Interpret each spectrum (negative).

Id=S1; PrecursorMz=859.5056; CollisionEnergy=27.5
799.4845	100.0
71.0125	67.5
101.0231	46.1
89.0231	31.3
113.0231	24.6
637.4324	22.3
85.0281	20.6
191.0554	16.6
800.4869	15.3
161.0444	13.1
[M+CH3COO]- of C42H72O14; probably Mogroside II-A2, CC(CCC(O)C(C)(C)O)C1CCC2(C)C3CC=C4C(CCC(OC5OC(COC6OC(CO)C(O)C(O)C6O)C(O)C(O)C5O)C4(C)C)C3(C)C(O)CC12C or a near isomer.

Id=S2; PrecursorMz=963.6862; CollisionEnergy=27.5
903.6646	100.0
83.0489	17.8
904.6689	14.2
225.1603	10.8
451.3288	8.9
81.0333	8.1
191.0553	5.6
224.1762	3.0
Tentative composition C50H91N8O10-.

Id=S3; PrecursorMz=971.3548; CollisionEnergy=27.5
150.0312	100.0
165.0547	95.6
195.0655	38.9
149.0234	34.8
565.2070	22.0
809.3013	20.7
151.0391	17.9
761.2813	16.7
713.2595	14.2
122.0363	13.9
Fragments with one fitting formula: 150.0312 C6H4N3O2-, 122.0363 C5H4N3O-.

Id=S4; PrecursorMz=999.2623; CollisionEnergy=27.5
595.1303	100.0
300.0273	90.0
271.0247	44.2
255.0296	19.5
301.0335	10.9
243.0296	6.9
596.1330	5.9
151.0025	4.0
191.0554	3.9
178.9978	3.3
Likely formula C41H48O25 ([M+CH3COO]-, ion C43H51O27-).
Assigned peaks: 595.1303 C26H27O16-; 300.0273 C15H8O7-•; 243.0296 C13H7O5-

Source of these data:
Study organism: Hydrangea macrophylla
MS platform: Q Exactive
Title: Reference metabolome of Hydrangea macrophylla, several tissues, redundant spectra removed
